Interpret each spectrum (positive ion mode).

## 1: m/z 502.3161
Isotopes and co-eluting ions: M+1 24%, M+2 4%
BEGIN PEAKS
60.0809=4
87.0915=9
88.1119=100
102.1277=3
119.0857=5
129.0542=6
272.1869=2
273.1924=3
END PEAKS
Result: Low-mass fragments fit 129.0542 C6H9O3+, 88.1119 C5H14N+, 87.0915 C4H11N2+. tR 42 s. Collision energy 30.

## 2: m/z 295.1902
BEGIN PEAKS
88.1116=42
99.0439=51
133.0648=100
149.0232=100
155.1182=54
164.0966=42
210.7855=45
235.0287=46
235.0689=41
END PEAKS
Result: Best ion formula, uncertain: C17H27O4+. A better scan would help confirm this. The spectrum may be mixed. tR 41 s. Collision energy 30.

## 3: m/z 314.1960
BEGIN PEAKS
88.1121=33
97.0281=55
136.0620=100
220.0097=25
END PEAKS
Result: Best ion formula, uncertain: C16H28NO5+. A better scan would help confirm this. The spectrum may be mixed. tR 39 s. Collision energy 30.

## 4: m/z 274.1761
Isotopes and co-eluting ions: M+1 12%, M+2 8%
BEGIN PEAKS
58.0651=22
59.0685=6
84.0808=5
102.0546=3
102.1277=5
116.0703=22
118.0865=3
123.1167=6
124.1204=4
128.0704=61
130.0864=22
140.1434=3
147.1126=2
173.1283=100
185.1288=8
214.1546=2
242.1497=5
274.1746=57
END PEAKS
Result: Best ion formula, uncertain: C12H24N3O4+. tR 41 s. Collision energy 30.
Assigned peaks: m/z 58.0651 C3H8N+; m/z 84.0808 C5H10N+; m/z 102.1277 C6H16N+; m/z 116.0703 C5H10NO2+; m/z 123.1167 C9H15+; m/z 128.0704 C6H10NO2+; m/z 130.0864 C6H12NO2+; m/z 173.1283 C8H17N2O2+; m/z 185.1288 C9H17N2O2+ (C3H7NO2 lost); m/z 242.1497 C11H20N3O3+ (CH4O lost); m/z 274.1746 C12H24N3O4+ precursor

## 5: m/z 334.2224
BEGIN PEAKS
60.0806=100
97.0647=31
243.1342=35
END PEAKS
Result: Best ion formula, uncertain: C16H32NO6+. A better scan would help confirm this. The spectrum may be mixed. tR 41 s. Collision energy 30.
Assigned peaks: m/z 60.0806 C3H10N+; m/z 97.0647 C6H9O+

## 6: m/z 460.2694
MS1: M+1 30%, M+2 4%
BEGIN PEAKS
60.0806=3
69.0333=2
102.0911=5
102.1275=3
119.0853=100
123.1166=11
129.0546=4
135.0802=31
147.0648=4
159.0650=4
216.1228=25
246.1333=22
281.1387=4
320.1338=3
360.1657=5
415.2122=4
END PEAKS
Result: Candidate ion formulas, none certain: C26H38NO6+ (83% of fragment height). If C26H38NO6+: fragment formulas: 246.1333 C11H20NO5+, 216.1228 C10H18NO4+, 159.0650 C7H11O4+, 135.0802 C9H11O+, 129.0546 C6H9O3+, 123.1166 C9H15+, 119.0853 C9H11+, 102.0911 C5H12NO+. tR 40 s. Collision energy 30.

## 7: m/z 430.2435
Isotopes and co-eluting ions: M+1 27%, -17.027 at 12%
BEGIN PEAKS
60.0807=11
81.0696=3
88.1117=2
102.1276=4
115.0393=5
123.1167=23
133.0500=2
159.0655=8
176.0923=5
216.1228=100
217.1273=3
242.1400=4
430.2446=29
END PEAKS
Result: [M+H]+ of C21H35NO8, probably COC(=O)CCC(=O)OCCN1C(C)(C)CC(OC(=O)CCC(=O)OC)CC1(C)C. Likely class: Carboxylic acids and derivatives. tR 41 s. Collision energy 30.
Assigned peaks: m/z 60.0807 C3H10N+; m/z 115.0393 C5H7O3+ (piece *C(=O)CCC(=O)OC); m/z 123.1167 C9H15+; m/z 159.0655 C7H11O4+ (piece *CCOC(=O)CCC(=O)OC); m/z 176.0923 C7H14NO4+; m/z 216.1228 C10H18NO4+; m/z 430.2446 C21H36NO8+ precursor
Possible structures for C21H35NO8 [M+H]+ (probability): COC(=O)CCC(=O)OCCN1C(C)(C)CC(OC(=O)CCC(=O)OC)CC1(C)C, p=0.76; other, p=0.24

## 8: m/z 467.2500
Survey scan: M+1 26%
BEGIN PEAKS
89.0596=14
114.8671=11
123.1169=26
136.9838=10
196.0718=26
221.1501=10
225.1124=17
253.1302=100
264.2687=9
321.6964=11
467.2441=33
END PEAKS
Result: Candidate ion formulas, none certain: C22H35N4O7+ (71% of fragment height). If right, neutral C22H34N4O7, [M+H]+. If C22H35N4O7+: main product ions: 221.1501 C9H21N2O4+, 196.0718 C8H10N3O3+, 123.1169 C9H15+, 89.0596 C4H9O2+. tR 41 s. Collision energy 30.

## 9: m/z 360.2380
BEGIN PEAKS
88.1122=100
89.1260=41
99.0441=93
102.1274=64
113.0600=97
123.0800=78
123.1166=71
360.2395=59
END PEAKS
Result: Best ion formula, uncertain: C18H34NO6+. The spectrum may be mixed. tR 39 s. Collision energy 30.
Assigned peaks: m/z 88.1122 C5H14N+; m/z 99.0441 C5H7O2+; m/z 102.1274 C6H16N+; m/z 113.0600 C6H9O2+; m/z 123.0800 C8H11O+; m/z 123.1166 C9H15+; m/z 360.2395 C18H34NO6+ precursor

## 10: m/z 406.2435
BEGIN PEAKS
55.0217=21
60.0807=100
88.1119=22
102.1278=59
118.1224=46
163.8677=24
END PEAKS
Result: Best ion formula, uncertain: C19H36NO8+. A better scan would help confirm this. The spectrum may be mixed. tR 41 s. Collision energy 30.
Assigned peaks: m/z 60.0807 C3H10N+; m/z 88.1119 C5H14N+; m/z 102.1278 C6H16N+; m/z 118.1224 C6H16NO+

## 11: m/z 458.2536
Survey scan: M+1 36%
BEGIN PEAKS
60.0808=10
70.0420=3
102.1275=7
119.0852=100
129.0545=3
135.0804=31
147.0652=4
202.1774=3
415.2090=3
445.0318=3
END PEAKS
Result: Candidate ion formulas, none certain: C26H36NO6+ (79% of fragment height). If C26H36NO6+: peaks explained: 147.0652 C6H11O4+, 135.0804 C9H11O+, 119.0852 C9H11+, 102.1275 C6H16N+, 60.0808 C3H10N+. tR 42 s. Collision energy 30.

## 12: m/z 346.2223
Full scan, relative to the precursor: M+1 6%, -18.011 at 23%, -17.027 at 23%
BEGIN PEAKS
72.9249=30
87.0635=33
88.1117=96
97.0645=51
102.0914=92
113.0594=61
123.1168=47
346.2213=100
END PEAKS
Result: Best ion formula, uncertain: C17H32NO6+. A better scan would help confirm this. tR 39 s. Collision energy 30.
Assigned peaks: m/z 88.1117 C5H14N+; m/z 97.0645 C6H9O+; m/z 102.0914 C5H12NO+; m/z 113.0594 C6H9O2+; m/z 123.1168 C9H15+; m/z 346.2213 C17H32NO6+ precursor

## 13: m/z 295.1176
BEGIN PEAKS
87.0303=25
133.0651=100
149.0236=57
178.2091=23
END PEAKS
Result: Best ion formula, uncertain: C15H19O6+. The spectrum may be mixed. tR 42 s. Collision energy 30.
Assigned peaks: m/z 133.0651 C9H9O+; m/z 149.0236 C8H5O3+

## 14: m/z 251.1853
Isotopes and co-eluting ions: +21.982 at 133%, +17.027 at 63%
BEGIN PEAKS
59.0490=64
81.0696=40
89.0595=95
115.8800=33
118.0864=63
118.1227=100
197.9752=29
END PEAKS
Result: Best ion formula, uncertain: C12H27O5+. A better scan would help confirm this. tR 43 s. Collision energy 30.

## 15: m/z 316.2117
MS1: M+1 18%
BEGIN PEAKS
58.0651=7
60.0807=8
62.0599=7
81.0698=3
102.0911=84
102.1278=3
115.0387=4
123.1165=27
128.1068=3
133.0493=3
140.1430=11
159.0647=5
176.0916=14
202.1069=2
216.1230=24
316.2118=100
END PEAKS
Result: [M+H]+ of C16H29NO5; a weak lead is COC(=O)CCC(=O)OCCN1C(C)(C)CC(O)CC1(C)C or something close to it. tR 42 s. Collision energy 30.
Assigned peaks: m/z 58.0651 C3H8N+; m/z 60.0807 C3H10N+; m/z 62.0599 C2H8NO+; m/z 102.0911 C5H12NO+; m/z 115.0387 C5H7O3+; m/z 123.1165 C9H15+; m/z 140.1430 C9H18N+; m/z 159.0647 C7H11O4+; m/z 176.0916 C7H14NO4+; m/z 216.1230 C10H18NO4+; m/z 316.2118 C16H30NO5+ precursor
Possible structures for C16H29NO5 [M+H]+ (probability): COC(=O)CCC(=O)OCCN1C(C)(C)CC(O)CC1(C)C, p=0.33; C=C(CC(=O)OC)OOCCN1C(C)(C)CC(O)CC1(C)C, p=0.13; CC1(C)CC(O)CC(C)(C)N1CCOC(=O)CCCC(=O)O (in silico), p=0.04; other, p=0.50

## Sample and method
Mass spectrometer: Thermo Orbitrap ID-X Tribrid
Method: positive mode lipidomics, C18
Run type: pooled QC
Sample: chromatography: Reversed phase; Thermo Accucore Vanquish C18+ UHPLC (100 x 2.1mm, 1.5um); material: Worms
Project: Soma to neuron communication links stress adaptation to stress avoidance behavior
